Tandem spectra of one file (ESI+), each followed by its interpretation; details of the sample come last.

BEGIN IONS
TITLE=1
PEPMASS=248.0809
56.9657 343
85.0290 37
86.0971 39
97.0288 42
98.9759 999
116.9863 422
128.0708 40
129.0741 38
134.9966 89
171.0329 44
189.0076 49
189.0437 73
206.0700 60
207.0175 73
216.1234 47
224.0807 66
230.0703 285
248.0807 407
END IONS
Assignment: Probably not a sample metabolite as such: calcium adduct ion, CaC8H18NO5+. Collision energy 27.5.

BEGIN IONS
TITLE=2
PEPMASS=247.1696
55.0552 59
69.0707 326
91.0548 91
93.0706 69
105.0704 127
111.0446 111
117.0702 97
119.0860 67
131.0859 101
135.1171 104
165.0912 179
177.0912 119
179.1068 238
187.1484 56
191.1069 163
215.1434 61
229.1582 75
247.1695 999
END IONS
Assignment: Likely formula C16H22O2 ([M+H]+, ion C16H23O2+). Collision energy 27.5.
Structure candidates for C16H22O2 [M+H]+, most likely first: CC(C)=CCCC1(C)C=CC2=C(CCCC2=O)O1 (0.21); not listed (0.79)
Fragment ions: m/z 247.1695 C16H23O2+ (precursor); m/z 229.1582 C16H21O+ loss of H2O; m/z 215.1434 C15H19O+ loss of CH4O; m/z 191.1069 C12H15O2+ loss of C4H8; m/z 187.1484 C14H19+ loss of C2H4O2; m/z 179.1068 C11H15O2+ loss of C5H8; m/z 177.0912 C11H13O2+ loss of C5H10; m/z 165.0912 C10H13O2+ loss of C6H10; m/z 135.1171 C10H15+; m/z 131.0859 C10H11+; m/z 119.0860 C9H11+; m/z 117.0702 C9H9+; m/z 111.0446 C6H7O2+; m/z 105.0704 C8H9+; m/z 93.0706 C7H9+; m/z 91.0548 C7H7+; m/z 69.0707 C5H9+; m/z 55.0552 C4H7+

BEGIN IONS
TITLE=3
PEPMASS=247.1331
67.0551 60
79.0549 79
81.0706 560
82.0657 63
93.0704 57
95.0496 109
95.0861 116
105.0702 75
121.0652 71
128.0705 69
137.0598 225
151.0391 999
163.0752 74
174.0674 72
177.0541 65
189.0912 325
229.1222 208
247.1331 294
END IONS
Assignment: Likely formula C15H18O3 ([M+H]+, ion C15H19O3+). Collision energy 27.5.
Fragment ions: m/z 247.1331 C15H19O3+ (precursor); m/z 229.1222 C15H17O2+ loss of H2O; m/z 189.0912 C12H13O2+ loss of C3H6O; m/z 177.0541 C10H9O3+ loss of C5H10; m/z 163.0752 C10H11O2+ loss of C5H8O; m/z 151.0391 C8H7O3+ loss of C7H12; m/z 137.0598 C8H9O2+; m/z 121.0652 C8H9O+; m/z 105.0702 C8H9+; m/z 95.0861 C7H11+; m/z 95.0496 C6H7O+; m/z 93.0704 C7H9+; m/z 81.0706 C6H9+; m/z 79.0549 C6H7+; m/z 67.0551 C5H7+

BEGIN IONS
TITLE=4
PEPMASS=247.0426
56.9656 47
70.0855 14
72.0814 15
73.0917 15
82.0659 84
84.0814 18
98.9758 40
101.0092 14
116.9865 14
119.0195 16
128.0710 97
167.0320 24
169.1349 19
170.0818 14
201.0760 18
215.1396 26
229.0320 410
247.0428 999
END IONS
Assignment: Precursor loses H2O to 229.0320. No confident formula. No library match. Collision energy 27.5.

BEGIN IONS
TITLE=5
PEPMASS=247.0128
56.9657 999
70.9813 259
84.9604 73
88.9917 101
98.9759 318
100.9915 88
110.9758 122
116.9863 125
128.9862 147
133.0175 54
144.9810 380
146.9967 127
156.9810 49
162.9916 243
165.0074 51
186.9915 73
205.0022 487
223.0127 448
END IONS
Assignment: Probably not a sample metabolite as such: calcium adduct ion, CaC7H11O7+. Collision energy 27.5.

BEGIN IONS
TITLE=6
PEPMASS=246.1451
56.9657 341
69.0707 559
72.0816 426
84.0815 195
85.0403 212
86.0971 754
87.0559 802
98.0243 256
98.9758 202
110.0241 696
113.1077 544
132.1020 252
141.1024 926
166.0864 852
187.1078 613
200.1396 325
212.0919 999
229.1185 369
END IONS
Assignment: Likely formula C10H19N3O4 ([M+H]+, ion C10H20N3O4+). Likely class: Carboxylic acids and derivatives. Collision energy 27.5.
Structure candidates for C10H19N3O4 [M+H]+, most likely first: Asparaginyl-Isoleucine, CCC(C)C(NC(=O)C(N)CC(N)=O)C(=O)O (0.18); Asn-Leu, CC(C)CC(NC(=O)C(N)CC(N)=O)C(=O)O (0.04); not listed (0.78)
Fragment ions: m/z 229.1185 C10H17N2O4+ loss of NH3; m/z 200.1396 C9H18N3O2+ loss of CH2O2; m/z 187.1078 C8H15N2O3+ loss of C2H5NO; m/z 166.0864 C9H12NO2+ loss of CH8N2O2; m/z 141.1024 C7H13N2O+; m/z 132.1020 C6H14NO2+; m/z 113.1077 C6H13N2+; m/z 110.0241 C5H4NO2+; m/z 98.0243 C4H4NO2+; m/z 87.0559 C3H7N2O+; m/z 86.0971 C5H12N+; m/z 85.0403 C3H5N2O+; m/z 84.0815 C5H10N+; m/z 72.0816 C4H10N+; m/z 69.0707 C5H9+

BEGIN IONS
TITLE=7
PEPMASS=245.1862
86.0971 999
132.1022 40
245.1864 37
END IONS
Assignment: [M+H]+ of C12H24N2O3; a weak lead is H-Leu-Ile-OH, CCC(C)C(NC(=O)C(N)CC(C)C)C(=O)O or something close to it. Likely class: Carboxylic acids and derivatives. Collision energy 27.5.
Structure candidates for C12H24N2O3 [M+H]+, most likely first: Isoleucylisoleucine, CCC(C)C(N)C(=O)NC(C(=O)O)C(C)CC (0.06); Leucylleucine, CC(C)CC(N)C(=O)NC(CC(C)C)C(=O)O (0.05); H-Leu-Ile-OH, CCC(C)C(NC(=O)C(N)CC(C)C)C(=O)O (0.05); H-Ile-Leu-OH, CCC(C)C(N)C(=O)NC(CC(C)C)C(=O)O (0.04); not listed (0.80)
Fragment ions: m/z 245.1864 C12H25N2O3+ (precursor); m/z 132.1022 C6H14NO2+; m/z 86.0971 C5H12N+

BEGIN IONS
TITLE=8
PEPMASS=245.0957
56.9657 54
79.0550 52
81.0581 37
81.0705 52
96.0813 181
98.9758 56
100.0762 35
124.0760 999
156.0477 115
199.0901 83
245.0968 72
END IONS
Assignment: Likely formula C10H16N2O3S ([M+H]+, ion C10H17N2O3S+). Likely class: Carboxylic acids and derivatives. Collision energy 27.5.
Structure candidates for C10H16N2O3S [M+H]+, most likely first: NC(CSC1CC(=O)N2CCCC12)C(=O)O (in silico) (0.16); CCC(C)(O)C(=CC#N)SCC(N)C(=O)O (0.03); not listed (0.81)
Fragment ions: m/z 245.0968 C10H17N2O3S+ (precursor); m/z 199.0901 C9H15N2OS+ loss of CH2O2; m/z 156.0477 C7H10NOS+ loss of C3H7NO2; m/z 124.0760 C7H10NO+; m/z 96.0813 C6H10N+; m/z 81.0705 C6H9+; m/z 79.0550 C6H7+

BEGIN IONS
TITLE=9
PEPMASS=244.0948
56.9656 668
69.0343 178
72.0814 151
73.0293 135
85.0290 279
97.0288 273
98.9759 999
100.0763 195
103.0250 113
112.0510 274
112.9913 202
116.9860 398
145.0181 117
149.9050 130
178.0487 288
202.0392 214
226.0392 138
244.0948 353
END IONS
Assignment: Low-mass fragments fit 112.0510 C4H6N3O+, 100.0763 C5H10NO+, 97.0288 C5H5O2+. No confident formula. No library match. Collision energy 27.5.

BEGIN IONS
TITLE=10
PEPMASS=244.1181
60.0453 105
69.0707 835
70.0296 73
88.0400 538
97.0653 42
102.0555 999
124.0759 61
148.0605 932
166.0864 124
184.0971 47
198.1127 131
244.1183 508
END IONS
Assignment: Likely formula C11H17NO5 ([M+H]+, ion C11H18NO5+). Likely class: Carboxylic acids and derivatives. Collision energy 27.5.
Fragment ions: m/z 244.1183 C11H18NO5+ (precursor); m/z 198.1127 C10H16NO3+ loss of CH2O2; m/z 184.0971 C9H14NO3+ loss of C2H4O2; m/z 166.0864 C9H12NO2+ loss of C2H6O3; m/z 148.0605 C5H10NO4+ loss of C6H8O; m/z 124.0759 C7H10NO+; m/z 102.0555 C4H8NO2+; m/z 97.0653 C6H9O+; m/z 88.0400 C3H6NO2+; m/z 70.0296 C3H4NO+; m/z 69.0707 C5H9+; m/z 60.0453 C2H6NO+

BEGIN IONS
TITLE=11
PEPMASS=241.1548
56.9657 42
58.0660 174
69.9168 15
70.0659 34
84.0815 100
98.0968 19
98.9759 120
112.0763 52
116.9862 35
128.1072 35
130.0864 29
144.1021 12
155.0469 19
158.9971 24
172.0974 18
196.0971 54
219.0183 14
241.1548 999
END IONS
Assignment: Ion formula probably C12H21N2O3+. The call may need more than this one scan. Collision energy 27.5.
Fragment ions: m/z 241.1548 C12H21N2O3+ (precursor); m/z 196.0971 C10H14NO3+ loss of C2H7N; m/z 172.0974 C8H14NO3+ loss of C4H7N; m/z 144.1021 C7H14NO2+ loss of C5H7NO; m/z 130.0864 C6H12NO2+; m/z 128.1072 C7H14NO+; m/z 112.0763 C6H10NO+; m/z 98.0968 C6H12N+; m/z 84.0815 C5H10N+; m/z 70.0659 C4H8N+; m/z 58.0660 C3H8N+

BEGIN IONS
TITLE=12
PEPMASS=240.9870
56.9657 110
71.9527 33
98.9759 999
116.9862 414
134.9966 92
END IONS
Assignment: Reads as inorganic or metal-containing ion. Collision energy 27.5.

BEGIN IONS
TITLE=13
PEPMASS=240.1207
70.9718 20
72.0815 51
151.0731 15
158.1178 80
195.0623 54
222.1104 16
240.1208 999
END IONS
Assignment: Ion formula probably C10H19NNaO4+. Collision energy 27.5.
Fragment ions: m/z 240.1208 C10H19NNaO4+ (precursor); m/z 222.1104 C10H17NNaO3+ loss of H2O; m/z 195.0623 C8H12NaO4+ loss of C2H7N; m/z 158.1178 C8H16NO2+ loss of C2H3NaO2; m/z 151.0731 C7H12NaO2+ loss of C3H7NO2; m/z 72.0815 C4H10N+

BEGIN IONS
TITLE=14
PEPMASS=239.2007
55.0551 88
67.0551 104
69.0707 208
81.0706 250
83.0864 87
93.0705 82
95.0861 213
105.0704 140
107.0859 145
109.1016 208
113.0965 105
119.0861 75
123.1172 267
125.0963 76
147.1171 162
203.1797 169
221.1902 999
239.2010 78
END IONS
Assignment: Likely formula C15H26O2 ([M+H]+, ion C15H27O2+). Collision energy 27.5.
Fragment ions: m/z 239.2010 C15H27O2+ (precursor); m/z 221.1902 C15H25O+ loss of H2O; m/z 203.1797 C15H23+ loss of 2 H2O; m/z 125.0963 C8H13O+; m/z 123.1172 C9H15+; m/z 119.0861 C9H11+; m/z 113.0965 C7H13O+; m/z 109.1016 C8H13+; m/z 107.0859 C8H11+; m/z 105.0704 C8H9+; m/z 95.0861 C7H11+; m/z 93.0705 C7H9+; m/z 83.0864 C6H11+; m/z 81.0706 C6H9+; m/z 69.0707 C5H9+; m/z 67.0551 C5H7+; m/z 55.0551 C4H7+

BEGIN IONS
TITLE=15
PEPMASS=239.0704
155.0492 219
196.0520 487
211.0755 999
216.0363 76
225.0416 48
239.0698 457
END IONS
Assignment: Likely formula C15H10O3 ([M+H]+, ion C15H11O3+). Collision energy 27.5.
Fragment ions: m/z 239.0698 C15H11O3+ (precursor); m/z 211.0755 C14H11O2+ loss of CO; m/z 196.0520 C13H8O2+•; m/z 155.0492 C11H7O+ loss of C4H4O2

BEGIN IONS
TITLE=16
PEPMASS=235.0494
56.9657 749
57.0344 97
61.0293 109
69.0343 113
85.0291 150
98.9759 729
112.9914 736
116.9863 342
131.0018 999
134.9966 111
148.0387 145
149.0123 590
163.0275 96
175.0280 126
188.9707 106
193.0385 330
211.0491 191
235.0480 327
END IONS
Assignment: Probably not a sample metabolite as such: calcium adduct ion, CaC7H15O6+. Collision energy 27.5.

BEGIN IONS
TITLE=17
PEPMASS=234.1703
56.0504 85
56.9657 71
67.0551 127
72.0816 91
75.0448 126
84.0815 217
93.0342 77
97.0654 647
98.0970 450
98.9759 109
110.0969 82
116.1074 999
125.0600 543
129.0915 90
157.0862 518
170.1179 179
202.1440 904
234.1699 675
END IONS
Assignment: Likely formula C11H23NO4 ([M+H]+, ion C11H24NO4+). Collision energy 27.5.
Fragment ions: m/z 234.1699 C11H24NO4+ (precursor); m/z 202.1440 C10H20NO3+ loss of CH4O; m/z 170.1179 C9H16NO2+ loss of C2H8O2; m/z 157.0862 C8H13O3+ loss of C3H11NO; m/z 129.0915 C7H13O2+; m/z 125.0600 C7H9O2+; m/z 116.1074 C6H14NO+; m/z 110.0969 C7H12N+; m/z 98.0970 C6H12N+; m/z 97.0654 C6H9O+; m/z 93.0342 C6H5O+; m/z 84.0815 C5H10N+; m/z 75.0448 C3H7O2+; m/z 72.0816 C4H10N+; m/z 67.0551 C5H7+; m/z 56.0504 C3H6N+

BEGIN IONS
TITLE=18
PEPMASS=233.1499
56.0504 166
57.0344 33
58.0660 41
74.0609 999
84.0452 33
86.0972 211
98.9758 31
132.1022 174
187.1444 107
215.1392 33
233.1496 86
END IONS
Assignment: Likely formula C10H20N2O4 ([M+H]+, ion C10H21N2O4+). Likely class: Carboxylic acids and derivatives. Collision energy 27.5.
Structure candidates for C10H20N2O4 [M+H]+, most likely first: Threonylleucine, CC(C)CC(NC(=O)C(N)C(C)O)C(=O)O (0.30); Thr-Ile, CCC(C)C(NC(=O)C(N)C(C)O)C(=O)O (0.10); not listed (0.60)
Fragment ions: m/z 233.1496 C10H21N2O4+ (precursor); m/z 187.1444 C9H19N2O2+ loss of CH2O2; m/z 132.1022 C6H14NO2+; m/z 86.0972 C5H12N+; m/z 74.0609 C3H8NO+; m/z 58.0660 C3H8N+; m/z 56.0504 C3H6N+

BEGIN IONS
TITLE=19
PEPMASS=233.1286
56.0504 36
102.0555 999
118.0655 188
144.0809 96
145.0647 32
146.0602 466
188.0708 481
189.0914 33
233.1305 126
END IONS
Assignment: Tentatively 2-(dimethylamino)-3-(1H-indol-3-yl)propanoic acid, CN(C)C(Cc1c[nH]c2ccccc12)C(=O)O (C13H16N2O2, [M+H]+). Likely class: Indoles and derivatives. Collision energy 27.5.
Structure candidates for C13H16N2O2 [M+H]+, most likely first: 2-(dimethylamino)-3-(1H-indol-3-yl)propanoic acid, CN(C)C(Cc1c[nH]c2ccccc12)C(=O)O (0.62); not listed (0.38)
Fragment ions: m/z 233.1305 C13H17N2O2+ (precursor); m/z 188.0708 C11H10NO2+ loss of C2H7N; m/z 146.0602 C9H8NO+ loss of C4H9NO; m/z 144.0809 C10H10N+ loss of C3H7NO2; m/z 118.0655 C8H8N+; m/z 102.0555 C4H8NO2+

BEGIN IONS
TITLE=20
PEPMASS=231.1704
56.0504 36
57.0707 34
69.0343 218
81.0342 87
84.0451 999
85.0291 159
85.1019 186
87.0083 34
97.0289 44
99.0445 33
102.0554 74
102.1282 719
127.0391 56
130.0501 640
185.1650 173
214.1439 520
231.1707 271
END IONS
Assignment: Tentatively 2-amino-5-(hexylamino)-5-oxopentanoic acid, CCCCCCNC(=O)CCC(N)C(=O)O (C11H22N2O3, [M+H]+). Likely class: Carboxylic acids and derivatives. Collision energy 27.5.
Structure candidates for C11H22N2O3 [M+H]+, most likely first: 2-amino-5-(hexylamino)-5-oxopentanoic acid, CCCCCCNC(=O)CCC(N)C(=O)O (0.54); not listed (0.46)
Fragment ions: m/z 231.1707 C11H23N2O3+ (precursor); m/z 214.1439 C11H20NO3+ loss of NH3; m/z 185.1650 C10H21N2O+ loss of CH2O2; m/z 130.0501 C5H8NO3+; m/z 127.0391 C6H7O3+; m/z 102.1282 C6H16N+; m/z 102.0554 C4H8NO2+; m/z 97.0289 C5H5O2+; m/z 85.1019 C6H13+; m/z 85.0291 C4H5O2+; m/z 84.0451 C4H6NO+; m/z 81.0342 C5H5O+; m/z 69.0343 C4H5O+

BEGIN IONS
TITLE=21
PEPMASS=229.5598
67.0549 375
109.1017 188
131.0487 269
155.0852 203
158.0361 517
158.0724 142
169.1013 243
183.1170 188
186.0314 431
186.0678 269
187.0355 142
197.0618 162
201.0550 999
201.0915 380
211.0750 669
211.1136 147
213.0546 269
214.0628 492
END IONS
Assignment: No confident formula. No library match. Collision energy 27.5.

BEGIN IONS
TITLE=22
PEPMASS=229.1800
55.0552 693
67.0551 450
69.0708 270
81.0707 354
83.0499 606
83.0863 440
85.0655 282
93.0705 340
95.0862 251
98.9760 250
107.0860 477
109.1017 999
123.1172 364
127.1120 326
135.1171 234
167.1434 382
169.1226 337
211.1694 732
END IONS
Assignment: Likely formula C13H24O3 ([M+H]+, ion C13H25O3+). Collision energy 27.5.
Fragment ions: m/z 211.1694 C13H23O2+ loss of H2O; m/z 169.1226 C10H17O2+ loss of C3H8O; m/z 167.1434 C11H19O+ loss of C2H6O2; m/z 135.1171 C10H15+ loss of C3H10O3; m/z 127.1120 C8H15O+; m/z 123.1172 C9H15+; m/z 109.1017 C8H13+; m/z 107.0860 C8H11+; m/z 95.0862 C7H11+; m/z 93.0705 C7H9+; m/z 85.0655 C5H9O+; m/z 83.0863 C6H11+; m/z 83.0499 C5H7O+; m/z 81.0707 C6H9+; m/z 69.0708 C5H9+; m/z 67.0551 C5H7+; m/z 55.0552 C4H7+

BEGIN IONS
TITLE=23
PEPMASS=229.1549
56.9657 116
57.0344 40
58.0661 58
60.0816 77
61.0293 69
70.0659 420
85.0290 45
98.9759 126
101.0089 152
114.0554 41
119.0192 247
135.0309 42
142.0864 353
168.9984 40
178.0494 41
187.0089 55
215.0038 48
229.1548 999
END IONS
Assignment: Ion formula probably C11H21N2O3+. The call may need more than this one scan. Collision energy 27.5.
Structure candidates for C11H20N2O3 [M]+, most likely first: Tmap, CC(C(=O)N1CCCC1C(=O)[O-])[N+](C)(C)C (0.30); not listed (0.70)
Fragment ions: m/z 229.1548 C11H21N2O3+ (precursor); m/z 142.0864 C7H12NO2+ loss of C4H9NO; m/z 114.0554 C5H8NO2+; m/z 85.0290 C4H5O2+; m/z 70.0659 C4H8N+; m/z 61.0293 C2H5O2+; m/z 60.0816 C3H10N+; m/z 58.0661 C3H8N+; m/z 57.0344 C3H5O+

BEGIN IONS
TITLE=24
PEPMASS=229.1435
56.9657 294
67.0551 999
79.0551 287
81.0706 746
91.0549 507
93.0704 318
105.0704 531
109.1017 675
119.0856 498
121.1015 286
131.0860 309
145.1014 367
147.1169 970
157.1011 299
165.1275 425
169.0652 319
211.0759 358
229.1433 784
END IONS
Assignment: Probably FA 12:2;O2, C12H20O4, as [M+H]+. Collision energy 27.5.
Fragment ions: m/z 229.1433 C12H21O4+ (precursor); m/z 165.1275 C11H17O+ loss of CH2O2 + H2O; m/z 157.1011 C12H13+ loss of H8O4; m/z 147.1169 C11H15+ loss of CH6O4; m/z 145.1014 C11H13+ loss of CH8O4; m/z 131.0860 C10H11+ loss of C2H10O4; m/z 121.1015 C9H13+; m/z 119.0856 C9H11+; m/z 109.1017 C8H13+; m/z 105.0704 C8H9+; m/z 93.0704 C7H9+; m/z 91.0549 C7H7+; m/z 81.0706 C6H9+; m/z 79.0551 C6H7+; m/z 67.0551 C5H7+

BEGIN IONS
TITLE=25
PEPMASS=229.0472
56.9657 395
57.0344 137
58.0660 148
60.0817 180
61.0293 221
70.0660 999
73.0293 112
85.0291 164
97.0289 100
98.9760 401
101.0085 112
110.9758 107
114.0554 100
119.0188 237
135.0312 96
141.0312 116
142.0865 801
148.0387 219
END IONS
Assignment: Low-mass fragments fit 114.0554 C5H8NO2+, 97.0289 C5H5O2+. No confident formula. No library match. Collision energy 27.5.

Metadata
Study organism: Amorpha fruticosa
Acquired on: Q Exactive
Project: Reference metabolome of Amorpha fruticosa, several tissues, redundant spectra removed
